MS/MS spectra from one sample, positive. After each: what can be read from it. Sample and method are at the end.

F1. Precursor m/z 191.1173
mz=81.0341 int=42 (C5H5O+) / mz=93.8766 int=42 / mz=117.0554 int=86 / mz=135.0153 int=60 / mz=136.0947 int=81
mz=143.0741 int=54 / mz=145.0397 int=49 / mz=148.0757 int=216 (C9H10NO+ (loss of C2H5N)) / mz=160.0758 int=999 (C10H10NO+ (loss of CH5N)) / mz=161.0785 int=183
mz=175.0228 int=46 / mz=178.0222 int=42 / mz=191.1158 int=416 (C11H15N2O+ precursor)
Assignment: C11H15N2O+; most likely C11H14N2O as [M+H]+. No structure assigned. Class: Indoles and derivatives. This scan alone may not settle the call. It comes off at 0.6 min.
Possible structures for C11H14N2O [M+H]+ (probability): N-Methylserotonin, CNCCc1c[nH]c2ccc(O)cc12, p=0.22 | Norpsilocin, CNCCc1c[nH]c2cccc(O)c12, p=0.06 | alline, CN1CCC2(O)c3ccccc3NC12, p=0.04 | other, p=0.68

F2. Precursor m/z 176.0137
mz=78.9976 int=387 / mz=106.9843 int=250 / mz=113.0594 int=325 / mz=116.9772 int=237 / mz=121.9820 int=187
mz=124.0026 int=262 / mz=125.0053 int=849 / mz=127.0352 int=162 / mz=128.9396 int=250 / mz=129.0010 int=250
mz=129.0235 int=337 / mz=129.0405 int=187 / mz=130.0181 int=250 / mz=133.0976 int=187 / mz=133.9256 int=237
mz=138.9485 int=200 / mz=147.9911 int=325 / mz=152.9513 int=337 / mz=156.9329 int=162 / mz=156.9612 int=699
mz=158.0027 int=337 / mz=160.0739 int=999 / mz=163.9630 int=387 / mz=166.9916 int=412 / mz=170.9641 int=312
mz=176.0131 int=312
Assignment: Precursor loses H2O to 158.0027, 3 H2O to 121.9820. Formula: undetermined. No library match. It comes off at 0.7 min.

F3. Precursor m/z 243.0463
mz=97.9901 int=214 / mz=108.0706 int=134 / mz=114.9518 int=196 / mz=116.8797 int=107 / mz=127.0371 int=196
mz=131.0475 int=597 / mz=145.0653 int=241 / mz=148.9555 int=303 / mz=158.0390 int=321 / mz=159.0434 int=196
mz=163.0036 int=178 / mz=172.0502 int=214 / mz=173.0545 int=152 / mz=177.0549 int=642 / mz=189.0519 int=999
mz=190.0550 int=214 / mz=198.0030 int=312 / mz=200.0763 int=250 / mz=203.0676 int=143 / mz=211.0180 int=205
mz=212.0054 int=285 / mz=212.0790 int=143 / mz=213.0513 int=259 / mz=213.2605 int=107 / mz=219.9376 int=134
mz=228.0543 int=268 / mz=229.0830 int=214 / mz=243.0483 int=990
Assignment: Precursor loses CH5N to 212.0054. By mass alone: 173.0545 C6H9N2O4+. Formula: undetermined. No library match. It comes off at 0.7 min.

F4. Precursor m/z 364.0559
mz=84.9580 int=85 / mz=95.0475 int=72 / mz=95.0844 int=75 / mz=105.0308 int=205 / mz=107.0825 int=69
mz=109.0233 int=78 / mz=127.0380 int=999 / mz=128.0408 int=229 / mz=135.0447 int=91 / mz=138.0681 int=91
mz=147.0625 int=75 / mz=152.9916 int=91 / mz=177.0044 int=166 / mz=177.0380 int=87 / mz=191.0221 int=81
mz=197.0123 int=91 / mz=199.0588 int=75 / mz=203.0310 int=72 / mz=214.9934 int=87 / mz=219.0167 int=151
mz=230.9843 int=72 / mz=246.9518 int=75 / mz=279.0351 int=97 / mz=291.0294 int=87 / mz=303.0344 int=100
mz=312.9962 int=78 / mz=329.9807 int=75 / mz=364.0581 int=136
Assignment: Formula candidates: C16H12F2N3O3S+ (88% of fragment height). Assuming C16H12F2N3O3S+: assigned ions: 291.0294 C15H9F2O2S+, 109.0233 C2H6FN2S+, 105.0308 C2H5N2O3+. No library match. It comes off at 1.1 min.

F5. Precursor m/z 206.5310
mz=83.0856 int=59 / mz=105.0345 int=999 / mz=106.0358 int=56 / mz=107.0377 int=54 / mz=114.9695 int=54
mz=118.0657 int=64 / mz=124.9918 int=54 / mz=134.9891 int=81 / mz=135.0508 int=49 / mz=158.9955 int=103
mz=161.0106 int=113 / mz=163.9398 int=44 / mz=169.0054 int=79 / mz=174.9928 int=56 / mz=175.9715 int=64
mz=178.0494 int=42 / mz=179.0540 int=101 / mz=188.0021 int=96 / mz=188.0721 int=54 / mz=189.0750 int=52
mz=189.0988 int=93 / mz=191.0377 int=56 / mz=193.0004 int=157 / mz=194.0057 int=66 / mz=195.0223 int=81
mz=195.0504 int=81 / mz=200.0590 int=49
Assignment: Formula: undetermined. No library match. It comes off at 1.4 min.

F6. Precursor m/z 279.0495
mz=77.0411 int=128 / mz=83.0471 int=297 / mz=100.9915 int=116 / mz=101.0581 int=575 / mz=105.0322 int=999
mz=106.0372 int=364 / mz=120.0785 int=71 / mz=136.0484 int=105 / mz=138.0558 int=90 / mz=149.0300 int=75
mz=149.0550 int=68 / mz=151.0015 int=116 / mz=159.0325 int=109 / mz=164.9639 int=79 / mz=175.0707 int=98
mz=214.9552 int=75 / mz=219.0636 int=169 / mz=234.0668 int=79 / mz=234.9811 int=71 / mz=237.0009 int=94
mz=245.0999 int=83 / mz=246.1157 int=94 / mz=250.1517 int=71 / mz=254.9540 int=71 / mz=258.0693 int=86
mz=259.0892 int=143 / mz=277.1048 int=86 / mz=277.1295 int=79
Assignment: Ion formula probably C13H11O7+. This scan alone may not settle the call. Some main peaks are unassigned, so the spectrum may be mixed. It comes off at 1.4 min.

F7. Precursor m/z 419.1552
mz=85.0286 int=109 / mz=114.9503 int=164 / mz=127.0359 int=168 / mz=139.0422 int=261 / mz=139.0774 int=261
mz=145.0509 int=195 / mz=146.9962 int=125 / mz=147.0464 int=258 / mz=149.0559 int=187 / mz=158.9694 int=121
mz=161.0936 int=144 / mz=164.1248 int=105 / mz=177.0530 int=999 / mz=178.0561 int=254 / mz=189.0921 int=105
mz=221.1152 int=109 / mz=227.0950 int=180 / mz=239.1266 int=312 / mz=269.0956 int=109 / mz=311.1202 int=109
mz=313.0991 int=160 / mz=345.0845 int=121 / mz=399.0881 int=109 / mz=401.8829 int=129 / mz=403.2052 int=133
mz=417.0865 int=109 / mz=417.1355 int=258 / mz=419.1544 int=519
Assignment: By mass alone: 85.0286 C4H5O2+. Formula: undetermined. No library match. It comes off at 1.5 min.

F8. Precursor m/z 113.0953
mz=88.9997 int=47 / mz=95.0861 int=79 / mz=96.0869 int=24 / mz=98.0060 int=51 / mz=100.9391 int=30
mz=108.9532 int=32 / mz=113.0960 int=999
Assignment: C7H13O+; most likely C7H12O as [M+H]+. No structure assigned. It comes off at 1.5 min.

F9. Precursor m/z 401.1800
mz=87.0046 int=58 / mz=93.0693 int=156 (C7H9+) / mz=97.0253 int=78 / mz=101.0580 int=48 / mz=105.0179 int=82 (C3H5O4+)
mz=105.0361 int=96 / mz=127.0389 int=141 (C6H7O3+) / mz=145.0263 int=172 / mz=145.0493 int=192 (C6H9O4+) / mz=147.0437 int=162 (C9H7O2+)
mz=149.0598 int=70 (C9H9O2+) / mz=151.1113 int=53 (C10H15O+) / mz=157.0676 int=58 / mz=173.0942 int=122 / mz=175.1104 int=129 (C12H15O+)
mz=177.0544 int=519 (C10H9O3+) / mz=178.0532 int=52 / mz=183.0634 int=102 (C9H11O4+) / mz=191.1051 int=52 (C12H15O2+) / mz=193.1237 int=73 (C12H17O2+)
mz=203.1037 int=63 / mz=221.1172 int=335 (C13H17O3+) / mz=231.0207 int=49 / mz=231.0473 int=87 / mz=239.0798 int=69
mz=239.1266 int=999 (C13H19O4+) / mz=240.0958 int=52 / mz=240.1266 int=130
Assignment: Ion formula probably C19H29O9+. It comes off at 1.6 min.
Possible structures for C19H28O9 [M+H]+ (probability): CC(=O)C=CC12OC1(C)C(=O)C(OC1OC(CO)C(O)C(O)C1O)CC2(C)C, p=0.13 | Hexose +, CC1=CC(=O)CC(C)(C)C1(O)C=CC(=O)COC1OC(CO)C(O)C(O)C1O, p=0.10 | other, p=0.77

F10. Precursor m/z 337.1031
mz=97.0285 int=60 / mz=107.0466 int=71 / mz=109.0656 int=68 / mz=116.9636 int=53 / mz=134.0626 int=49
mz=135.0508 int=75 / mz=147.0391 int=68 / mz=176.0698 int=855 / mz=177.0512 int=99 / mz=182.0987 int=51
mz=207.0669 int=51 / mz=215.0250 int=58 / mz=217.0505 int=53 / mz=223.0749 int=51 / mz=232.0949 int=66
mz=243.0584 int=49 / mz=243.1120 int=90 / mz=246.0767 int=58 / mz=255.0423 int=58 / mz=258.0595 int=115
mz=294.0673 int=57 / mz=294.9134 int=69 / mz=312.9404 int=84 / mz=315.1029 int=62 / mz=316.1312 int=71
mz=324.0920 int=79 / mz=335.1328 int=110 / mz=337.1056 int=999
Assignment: Ion formula probably C18H18NaO5+. This scan alone may not settle the call. Some main peaks are unassigned, so the spectrum may be mixed. It comes off at 1.7 min.

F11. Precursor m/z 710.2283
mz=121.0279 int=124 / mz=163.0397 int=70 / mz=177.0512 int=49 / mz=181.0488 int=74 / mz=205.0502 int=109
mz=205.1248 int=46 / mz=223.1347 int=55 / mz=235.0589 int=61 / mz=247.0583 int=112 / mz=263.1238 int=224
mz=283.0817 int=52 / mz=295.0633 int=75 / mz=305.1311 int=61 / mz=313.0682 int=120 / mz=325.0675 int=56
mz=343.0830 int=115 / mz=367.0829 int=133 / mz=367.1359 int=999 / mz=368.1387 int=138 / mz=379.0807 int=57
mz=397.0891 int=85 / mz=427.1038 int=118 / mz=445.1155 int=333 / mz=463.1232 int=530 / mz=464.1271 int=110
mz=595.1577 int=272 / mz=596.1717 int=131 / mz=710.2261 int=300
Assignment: Formula candidates: C32H40NO17+ (94% of fragment height). Assuming C32H40NO17+: fragment formulas: 596.1717 C30H30NO12+, 463.1232 C22H23O11+, 397.0891 C21H17O8+, 379.0807 C21H15O7+, 367.1359 C18H23O8+, 367.0829 C20H15O7+, 325.0675 C18H13O6+, 313.0682 C17H13O6+, 305.1311 C24H17+, 295.0633 C10H15O10+, 283.0817 C13H15O7+, 247.0583 C13H11O5+, 235.0589 C12H11O5+, 205.0502 C11H9O4+, 181.0488 C9H9O4+, 163.0397 C9H7O3+, 121.0279 C7H5O2+. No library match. It comes off at 1.8 min.

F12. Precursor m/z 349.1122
mz=81.0313 int=47 / mz=83.0480 int=999 (C5H7O+) / mz=84.0506 int=65 / mz=85.0276 int=360 (C4H5O2+) / mz=87.0070 int=213 (C3H3O3+)
mz=97.0267 int=133 / mz=99.0430 int=63 (C5H7O2+) / mz=101.0602 int=132 (C5H9O2+) / mz=105.0177 int=801 (C3H5O4+) / mz=109.0270 int=217 (C6H5O2+)
mz=127.0153 int=47 / mz=127.0381 int=487 (C6H7O3+) / mz=145.0478 int=744 / mz=159.0306 int=56 / mz=213.0388 int=53 (C9H9O6+)
mz=221.0050 int=41 / mz=224.0391 int=66 / mz=227.0220 int=44 / mz=227.0882 int=54 / mz=231.0054 int=54
mz=231.0506 int=444 (C9H11O7+) / mz=248.0833 int=41 / mz=249.0604 int=214 (C9H13O8+) / mz=264.0139 int=41 / mz=272.0383 int=61
mz=331.1024 int=610 (C14H19O9+ (loss of H2O)) / mz=332.1056 int=44 / mz=349.1138 int=45 (C14H21O10+ precursor)
Assignment: C14H21O10+; most likely C14H20O10 as [M+H]+. No structure assigned. It comes off at 1.9 min.

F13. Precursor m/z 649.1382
mz=163.0582 int=45 / mz=185.0469 int=23 / mz=207.0658 int=25 (C11H11O4+) / mz=219.0186 int=24 / mz=303.0453 int=74
mz=323.0302 int=22 / mz=325.0269 int=40 / mz=325.1070 int=21 / mz=325.2787 int=21 / mz=329.0839 int=31
mz=335.0527 int=21 / mz=337.1101 int=87 / mz=344.0958 int=22 / mz=347.0953 int=473 / mz=348.0947 int=29
mz=363.0254 int=35 / mz=363.0551 int=28 / mz=370.9882 int=21 / mz=373.1453 int=21 / mz=415.0603 int=22 (C18H16NaO10+)
mz=471.0510 int=26 (C20H16NaO12+) / mz=483.1209 int=27 / mz=489.0723 int=21 / mz=570.1285 int=23 / mz=589.1318 int=32
mz=646.1404 int=26 / mz=646.6249 int=24 / mz=649.1383 int=999 (C27H30NaO17+ precursor)
Assignment: [M+Na]+ of C27H30O17; probably Quercetin 3-O-sophoroside, O=c1c(OC2OC(CO)C(O)C(O)C2OC2OC(CO)C(O)C(O)C2O)c(-c2ccc(O)c(O)c2)oc2cc(O)cc(O)c12 or a near isomer. It comes off at 2.0 min.

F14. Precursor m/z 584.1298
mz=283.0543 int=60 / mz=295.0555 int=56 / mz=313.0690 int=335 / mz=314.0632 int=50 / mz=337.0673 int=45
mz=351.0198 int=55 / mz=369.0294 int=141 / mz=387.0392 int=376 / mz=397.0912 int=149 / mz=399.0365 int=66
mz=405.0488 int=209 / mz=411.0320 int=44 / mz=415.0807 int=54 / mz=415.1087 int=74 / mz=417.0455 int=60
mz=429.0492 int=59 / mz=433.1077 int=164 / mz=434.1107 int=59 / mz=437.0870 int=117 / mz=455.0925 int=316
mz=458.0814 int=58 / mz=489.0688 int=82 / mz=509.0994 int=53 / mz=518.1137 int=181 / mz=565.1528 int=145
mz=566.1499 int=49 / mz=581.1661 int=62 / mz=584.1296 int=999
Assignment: Precursor loses C2H5NO2 to 509.0994. Formula: undetermined. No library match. It comes off at 2.3 min.

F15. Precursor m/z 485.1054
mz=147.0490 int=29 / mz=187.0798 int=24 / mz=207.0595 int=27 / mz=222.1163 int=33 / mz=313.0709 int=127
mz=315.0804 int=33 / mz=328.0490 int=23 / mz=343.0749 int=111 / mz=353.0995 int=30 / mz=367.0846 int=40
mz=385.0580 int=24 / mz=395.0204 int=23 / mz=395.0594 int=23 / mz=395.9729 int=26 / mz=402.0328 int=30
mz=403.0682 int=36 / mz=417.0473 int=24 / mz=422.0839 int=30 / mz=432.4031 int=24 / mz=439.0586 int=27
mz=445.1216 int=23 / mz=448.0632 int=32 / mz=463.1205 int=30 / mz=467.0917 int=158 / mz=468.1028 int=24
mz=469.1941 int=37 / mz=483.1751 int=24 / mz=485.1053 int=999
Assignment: Ion formula probably C22H22NaO11+. It comes off at 2.5 min.

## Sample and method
Organism: Citrus sinensis
Instrument: maXis 4G
Preparation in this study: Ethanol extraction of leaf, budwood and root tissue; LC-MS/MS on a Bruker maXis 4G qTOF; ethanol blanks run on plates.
Run details: extract: ethanol; material: Leaf; strain: Hamlin scion
Title: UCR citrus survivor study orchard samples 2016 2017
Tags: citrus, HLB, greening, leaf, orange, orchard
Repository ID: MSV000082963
